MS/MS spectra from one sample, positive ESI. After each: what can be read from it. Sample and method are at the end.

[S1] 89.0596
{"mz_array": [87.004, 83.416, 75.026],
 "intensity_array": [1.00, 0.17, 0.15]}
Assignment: Composition C4H9O2+; not identified further. A better scan would help confirm this. Elutes at 58 s.

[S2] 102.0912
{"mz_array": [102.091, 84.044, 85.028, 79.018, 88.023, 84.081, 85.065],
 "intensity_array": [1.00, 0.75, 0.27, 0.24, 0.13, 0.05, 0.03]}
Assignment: Composition C5H12NO+; not identified further. Elutes at 63 s.

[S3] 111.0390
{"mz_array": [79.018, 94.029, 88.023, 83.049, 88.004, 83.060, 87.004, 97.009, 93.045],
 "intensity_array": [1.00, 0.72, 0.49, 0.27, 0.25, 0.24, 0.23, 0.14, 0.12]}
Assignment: Formula: undetermined. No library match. Elutes at 67 s.

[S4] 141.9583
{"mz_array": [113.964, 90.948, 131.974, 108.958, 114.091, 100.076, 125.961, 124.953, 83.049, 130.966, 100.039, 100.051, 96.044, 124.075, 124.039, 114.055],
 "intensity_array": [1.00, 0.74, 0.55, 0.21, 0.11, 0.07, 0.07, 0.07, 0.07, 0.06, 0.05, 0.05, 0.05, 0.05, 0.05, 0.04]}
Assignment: Probably not a sample metabolite as such: iron adduct ion, FeC3H4NO2+. (p = 0.97). Elutes at 67 s.

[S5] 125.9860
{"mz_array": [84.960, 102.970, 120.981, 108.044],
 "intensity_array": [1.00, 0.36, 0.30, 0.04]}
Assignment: Probably not a sample metabolite as such: calcium adduct ion, CaC3H4NO2+. (p = 0.65). Elutes at 75 s.

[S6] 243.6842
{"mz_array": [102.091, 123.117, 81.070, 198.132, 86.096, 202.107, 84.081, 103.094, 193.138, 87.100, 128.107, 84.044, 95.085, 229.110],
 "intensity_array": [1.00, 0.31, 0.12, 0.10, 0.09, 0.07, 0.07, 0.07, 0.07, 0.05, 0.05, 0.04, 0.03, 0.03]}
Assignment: Formula: undetermined. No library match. Elutes at 76 s.

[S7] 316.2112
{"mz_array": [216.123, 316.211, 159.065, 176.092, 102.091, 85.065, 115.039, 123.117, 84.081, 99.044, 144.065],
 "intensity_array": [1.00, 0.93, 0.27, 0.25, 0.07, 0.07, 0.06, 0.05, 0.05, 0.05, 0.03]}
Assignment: [M+H]+ of C16H29NO5; best candidate, uncertain: COC(=O)CCC(=O)OCCN1C(C)(C)CC(O)CC1(C)C. (p = 0.66). Elutes at 77 s.
Candidates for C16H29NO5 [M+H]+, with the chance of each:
  COC(=O)CCC(=O)OCCN1C(C)(C)CC(O)CC1(C)C: 66%
  C=C(CC(=O)OC)OOCCN1C(C)(C)CC(O)CC1(C)C: 6%
  COC(=O)CCC(=O)OCCN1C(C)(C)CCC(O)C1(C)C: 3%
  not listed: 25%
Assigned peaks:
  m/z 316.211 C16H30NO5+ precursor
  m/z 216.123 C10H18NO4+
  m/z 176.092 C7H14NO4+
  m/z 159.065 C7H11O4+
  m/z 123.117 C9H15+
  m/z 115.039 C5H7O3+
  m/z 102.091 C5H12NO+
  m/z 99.044 C5H7O2+
  m/z 85.065 C5H9O+
  m/z 84.081 C5H10N+

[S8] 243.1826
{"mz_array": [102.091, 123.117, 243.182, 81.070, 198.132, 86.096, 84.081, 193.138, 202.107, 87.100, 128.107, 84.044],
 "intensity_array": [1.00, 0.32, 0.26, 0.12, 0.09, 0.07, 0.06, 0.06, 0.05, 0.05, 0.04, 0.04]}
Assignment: Fragments with one fitting formula: 123.117 C9H15+, 102.091 C5H12NO+, 86.096 C5H12N+, 84.081 C5H10N+, 81.070 C6H9+. Formula: undetermined. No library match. Elutes at 78 s.

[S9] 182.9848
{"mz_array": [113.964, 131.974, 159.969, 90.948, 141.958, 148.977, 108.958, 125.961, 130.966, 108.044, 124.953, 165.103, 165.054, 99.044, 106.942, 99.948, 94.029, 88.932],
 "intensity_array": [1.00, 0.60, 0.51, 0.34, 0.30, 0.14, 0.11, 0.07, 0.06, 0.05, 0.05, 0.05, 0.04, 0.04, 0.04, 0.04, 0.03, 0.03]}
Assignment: Probably not a sample metabolite as such: iron adduct ion, FeC5H7N2O2+. (p = 0.91). Elutes at 80 s.

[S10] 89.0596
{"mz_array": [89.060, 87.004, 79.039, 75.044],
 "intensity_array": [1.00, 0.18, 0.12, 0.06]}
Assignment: C4H9O2+; most likely C4H8O2 as [M+H]+. No structure assigned. Elutes at 82 s.

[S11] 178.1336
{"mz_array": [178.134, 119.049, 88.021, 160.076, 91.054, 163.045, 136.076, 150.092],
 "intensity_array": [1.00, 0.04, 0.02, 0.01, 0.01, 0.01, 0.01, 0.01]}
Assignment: Tentative composition C10H16N3+. This ion alone may not settle the call. Elutes at 86 s.

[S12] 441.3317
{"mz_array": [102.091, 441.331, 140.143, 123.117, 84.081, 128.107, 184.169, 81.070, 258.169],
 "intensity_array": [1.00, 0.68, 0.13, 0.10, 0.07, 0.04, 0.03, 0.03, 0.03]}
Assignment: C24H45N2O5+; most likely C24H44N2O5 as [M+H]+. No structure assigned. Likely class: Piperidines. (p = 0.90). Elutes at 90 s.
Candidates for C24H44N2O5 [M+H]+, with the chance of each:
  CC1(C)CC(OC(=O)CCC(=O)OC2CC(C)(C)N(CCO)C(C)(C)C2)CC(C)(C)N1 (in silico): 16%
  not listed: 84%
Assigned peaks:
  m/z 441.331 C24H45N2O5+ precursor
  m/z 140.143 C9H18N+
  m/z 128.107 C7H14NO+
  m/z 123.117 C9H15+
  m/z 102.091 C5H12NO+
  m/z 84.081 C5H10N+

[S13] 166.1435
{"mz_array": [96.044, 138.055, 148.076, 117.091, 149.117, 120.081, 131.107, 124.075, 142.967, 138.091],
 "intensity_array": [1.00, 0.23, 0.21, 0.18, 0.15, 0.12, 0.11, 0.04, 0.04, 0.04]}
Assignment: C7H20NO3+; most likely C7H16O3 as [M+NH4]+. No structure assigned. Elutes at 91 s.

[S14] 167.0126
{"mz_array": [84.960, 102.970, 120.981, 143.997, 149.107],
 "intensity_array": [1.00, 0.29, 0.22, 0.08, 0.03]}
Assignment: Likely inorganic or metal-containing ion. (p = 0.80). Elutes at 93 s.

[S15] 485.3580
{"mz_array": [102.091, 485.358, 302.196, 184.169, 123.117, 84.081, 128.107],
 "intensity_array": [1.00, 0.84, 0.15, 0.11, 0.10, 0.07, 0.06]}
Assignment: Likely CC1(C)CC(OC(=O)CCC(=O)OC2CC(C)(C)N(CCO)C(C)(C)C2)CC(C)(C)N1CCO (C26H48N2O6, [M+H]+). Likely class: Piperidines. (p = 0.72). Elutes at 93 s.
Candidates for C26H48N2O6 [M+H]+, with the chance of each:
  CC1(C)CC(OC(=O)CCC(=O)OC2CC(C)(C)N(CCO)C(C)(C)C2)CC(C)(C)N1CCO: 72%
  CCON1C(C)(C)CC(OC(=O)CCC(=O)OC2CC(C)(C)N(OCC)C(C)(C)C2)CC1(C)C: 4%
  not listed: 24%
Assigned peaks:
  m/z 485.358 C26H49N2O6+ precursor
  m/z 302.196 C15H28NO5+ from *OC(=O)CCC(=O)OC1CC(C)(C)N(CCO)C(C)(C)C1
  m/z 184.169 C11H22NO+ from *C1CC(C)(C)N(CCO)C(C)(C)C1
  m/z 128.107 C7H14NO+
  m/z 123.117 C9H15+
  m/z 102.091 C5H12NO+
  m/z 84.081 C5H10N+ tetrahydropyridinium (piperidine type)

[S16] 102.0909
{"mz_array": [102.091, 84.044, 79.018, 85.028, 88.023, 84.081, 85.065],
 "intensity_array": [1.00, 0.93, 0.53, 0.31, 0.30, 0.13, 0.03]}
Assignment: Composition C5H12NO+; not identified further. Possibly formed in the source. Elutes at 97 s.

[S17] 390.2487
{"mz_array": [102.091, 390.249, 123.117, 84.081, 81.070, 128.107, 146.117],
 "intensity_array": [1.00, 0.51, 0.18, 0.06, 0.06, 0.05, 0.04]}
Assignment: C19H36NO7+; most likely C19H35NO7 as [M+H]+. No structure assigned. (p = 0.70). Elutes at 97 s.
Assigned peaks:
  m/z 390.249 C19H36NO7+ precursor
  m/z 146.117 C7H16NO2+
  m/z 128.107 C7H14NO+
  m/z 123.117 C9H15+
  m/z 102.091 C5H12NO+
  m/z 84.081 C5H10N+
  m/z 81.070 C6H9+

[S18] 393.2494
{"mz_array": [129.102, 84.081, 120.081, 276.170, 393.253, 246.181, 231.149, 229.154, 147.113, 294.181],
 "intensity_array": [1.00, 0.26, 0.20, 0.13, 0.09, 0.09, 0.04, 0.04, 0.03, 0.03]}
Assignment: [M+H]+ of C20H32N4O4; probably Phe-Lys-Val, CC(C)C(NC(=O)C(CCCCN)NC(=O)C(N)Cc1ccccc1)C(=O)O or a near isomer. Likely class: Polypeptides. (p = 0.72). Elutes at 103 s.
Candidates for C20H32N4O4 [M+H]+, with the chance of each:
  Phe-Lys-Val, CC(C)C(NC(=O)C(CCCCN)NC(=O)C(N)Cc1ccccc1)C(=O)O: 72%
  not listed: 28%
Assigned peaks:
  m/z 393.253 C20H33N4O4+ precursor
  m/z 276.170 C15H22N3O2+
  m/z 246.181 C11H24N3O3+
  m/z 129.102 C6H13N2O+
  m/z 120.081 C8H10N+
  m/z 84.081 C5H10N+

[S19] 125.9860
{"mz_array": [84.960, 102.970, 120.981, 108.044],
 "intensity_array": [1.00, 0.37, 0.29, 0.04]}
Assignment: Probably not a sample metabolite as such: calcium adduct ion, CaC3H4NO2+. (p = 0.65). Elutes at 104 s.

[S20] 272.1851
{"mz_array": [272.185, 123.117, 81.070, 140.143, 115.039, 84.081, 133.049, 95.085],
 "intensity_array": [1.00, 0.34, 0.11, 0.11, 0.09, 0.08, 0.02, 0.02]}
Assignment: Tentatively COC(=O)CCC(=O)OC1CC(C)(C)NC(C)(C)C1 or a related isomer (C14H25NO4, [M+H]+). (p = 0.51). Elutes at 105 s.
Candidates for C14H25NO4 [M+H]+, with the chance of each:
  COC(=O)CCC(=O)OC1CC(C)(C)NC(C)(C)C1: 38%
  CC1(C)CC(OC(=O)CCCC(=O)O)CC(C)(C)N1: 37%
  not listed: 25%
Assigned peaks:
  m/z 272.185 C14H26NO4+ precursor
  m/z 140.143 C9H18N+
  m/z 133.049 C5H9O4+
  m/z 123.117 C9H15+
  m/z 115.039 C5H7O3+
  m/z 95.085 C7H11+
  m/z 84.081 C5H10N+
  m/z 81.070 C6H9+

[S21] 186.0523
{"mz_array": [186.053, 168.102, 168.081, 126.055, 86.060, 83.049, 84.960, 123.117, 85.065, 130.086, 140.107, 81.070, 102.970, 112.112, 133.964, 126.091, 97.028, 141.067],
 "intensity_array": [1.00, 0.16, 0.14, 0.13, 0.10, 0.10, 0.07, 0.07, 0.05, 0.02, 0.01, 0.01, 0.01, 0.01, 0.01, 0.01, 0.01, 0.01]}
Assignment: Composition C9H9NNaO2+; not identified further. This ion alone may not settle the call. Elutes at 105 s.

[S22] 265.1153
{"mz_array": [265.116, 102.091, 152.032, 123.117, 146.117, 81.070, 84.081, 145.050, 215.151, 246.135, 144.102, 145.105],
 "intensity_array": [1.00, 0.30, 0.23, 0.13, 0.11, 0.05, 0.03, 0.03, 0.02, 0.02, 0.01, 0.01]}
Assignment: C11H18N2NaO4+; most likely C11H18N2O4 as [M+Na]+. No structure assigned. (p = 0.77). Elutes at 110 s.
Candidates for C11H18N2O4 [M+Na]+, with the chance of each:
  Pyroglutamylleucine, CC(C)CC(NC(=O)C1CCC(=O)N1)C(=O)O: 10%
  CC(C)CC1NC(=O)C(CCC(=O)O)NC1=O: 7%
  PyroglutamylIsoleucine, CCC(C)C(NC(=O)C1CCC(=O)N1)C(=O)O: 5%
  not listed: 78%
Assigned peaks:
  m/z 265.116 C11H18N2NaO4+ precursor
  m/z 152.032 C5H7NNaO3+
  m/z 146.117 C7H16NO2+
  m/z 145.050 C6H9O4+
  m/z 123.117 C9H15+
  m/z 102.091 C5H12NO+
  m/z 84.081 C5H10N+
  m/z 81.070 C6H9+

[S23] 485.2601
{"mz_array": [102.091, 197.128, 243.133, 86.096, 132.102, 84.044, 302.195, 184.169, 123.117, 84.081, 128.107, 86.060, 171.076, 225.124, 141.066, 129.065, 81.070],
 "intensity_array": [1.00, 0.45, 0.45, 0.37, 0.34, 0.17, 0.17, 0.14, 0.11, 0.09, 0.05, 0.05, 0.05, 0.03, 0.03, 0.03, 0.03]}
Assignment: Tentative composition C22H37N4O8+. (p = 0.90). Elutes at 112 s.
Candidates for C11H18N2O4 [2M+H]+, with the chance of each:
  Pyroglutamylleucine, CC(C)CC(NC(=O)C1CCC(=O)N1)C(=O)O: 30%
  CC(C)CC1NC(=O)C(CCC(=O)O)NC1=O: 9%
  PyroglutamylIsoleucine, CCC(C)C(NC(=O)C1CCC(=O)N1)C(=O)O: 5%
  not listed: 56%
Assigned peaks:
  m/z 302.195 C15H28NO5+
  m/z 243.133 C11H19N2O4+
  m/z 197.128 C10H17N2O2+
  m/z 184.169 C11H22NO+
  m/z 171.076 C7H11N2O3+
  m/z 132.102 C6H14NO2+
  m/z 128.107 C7H14NO+
  m/z 123.117 C9H15+
  m/z 102.091 C5H12NO+
  m/z 86.096 C5H12N+
  m/z 86.060 C4H8NO+
  m/z 84.081 C5H10N+
  m/z 84.044 C4H6NO+

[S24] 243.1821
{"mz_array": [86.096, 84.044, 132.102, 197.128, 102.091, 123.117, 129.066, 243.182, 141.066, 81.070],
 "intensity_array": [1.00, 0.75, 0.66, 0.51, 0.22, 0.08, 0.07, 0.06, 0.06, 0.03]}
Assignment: Fragments with one fitting formula: 141.066 C6H9N2O2+, 129.066 C5H9N2O2+, 123.117 C9H15+, 102.091 C5H12NO+, 86.096 C5H12N+, 84.044 C4H6NO+. Ranked ion formulas (unconfirmed): C11H23N4O2+, score 0.18. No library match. Elutes at 113 s.

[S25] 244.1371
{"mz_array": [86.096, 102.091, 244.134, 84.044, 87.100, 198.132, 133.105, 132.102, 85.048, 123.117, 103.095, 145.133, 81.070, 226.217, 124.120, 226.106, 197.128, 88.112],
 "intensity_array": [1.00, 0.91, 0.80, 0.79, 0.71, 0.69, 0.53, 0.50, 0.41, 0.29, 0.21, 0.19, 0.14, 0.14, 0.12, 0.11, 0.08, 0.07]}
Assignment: Tentative composition C11H19N2O4+. The selected precursor is its M+1 isotope peak. (p = 0.56). Elutes at 113 s.

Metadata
Source: Homo sapiens
MS platform: Q Exactive
Extract: methanol-water (1:1)
Method: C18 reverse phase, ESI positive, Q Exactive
Clinical group: no disease reported
Material: tooth powder
Title: phase2 1000 teeth
Tags: Teeth, Stains
